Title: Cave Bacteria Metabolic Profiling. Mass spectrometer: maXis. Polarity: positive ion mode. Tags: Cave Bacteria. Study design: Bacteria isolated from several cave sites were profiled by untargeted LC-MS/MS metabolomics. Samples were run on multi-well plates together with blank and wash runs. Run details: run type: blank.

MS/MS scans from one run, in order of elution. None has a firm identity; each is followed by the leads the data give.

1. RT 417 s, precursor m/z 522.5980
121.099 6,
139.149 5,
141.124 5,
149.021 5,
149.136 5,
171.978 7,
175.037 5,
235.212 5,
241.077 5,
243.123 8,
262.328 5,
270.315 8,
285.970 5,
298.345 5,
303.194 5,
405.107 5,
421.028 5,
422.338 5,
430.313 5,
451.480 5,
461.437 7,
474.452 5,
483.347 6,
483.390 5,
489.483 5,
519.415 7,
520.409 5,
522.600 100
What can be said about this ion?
Ion formula probably C36H76N+.

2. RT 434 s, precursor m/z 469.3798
100.075 5,
104.971 14 "H3NaO3P+",
109.102 5 "C8H13+",
115.003 7,
119.082 5,
125.101 5,
153.125 6,
170.997 6,
172.098 7,
181.192 6,
208.988 5,
245.050 5,
278.765 5,
287.177 69 "C13H29NaO3P+",
288.179 9,
300.249 5,
314.723 5,
334.985 5,
353.927 5,
359.295 6,
425.236 7,
436.197 5,
466.527 8,
467.381 13,
467.398 12,
467.407 8,
467.537 9,
469.380 100 "C26H55NaO3P+ precursor"
Best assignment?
Ion formula probably C26H55NaO3P+. This scan alone may not settle the call.
Structure candidates for C26H55O3P [M+Na]+, most likely first: ditridecyl hydrogen phosphite, CCCCCCCCCCCCCOP(O)OCCCCCCCCCCCCC: 0.25; bis(11-methyldodecyl) hydrogen phosphite, CC(C)CCCCCCCCCCOP(O)OCCCCCCCCCCC(C)C: 0.10; other: 0.65

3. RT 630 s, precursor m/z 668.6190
114.856 10,
123.114 8,
134.997 9,
168.217 9,
171.039 8,
172.097 9 "C8H14NO3+",
183.134 9,
223.095 9,
248.068 8,
252.875 8,
272.862 9,
282.290 10,
283.264 76 "C18H35O2+",
283.809 9,
284.268 22,
288.088 8,
311.294 100 "C20H39O2+",
312.297 28,
316.206 11,
414.919 9,
424.973 8,
451.088 8,
469.377 15,
496.395 11,
508.447 8,
623.308 9,
666.701 10,
668.620 30 "C41H82NO5+ precursor"
Identity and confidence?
Ion formula probably C41H82NO5+.
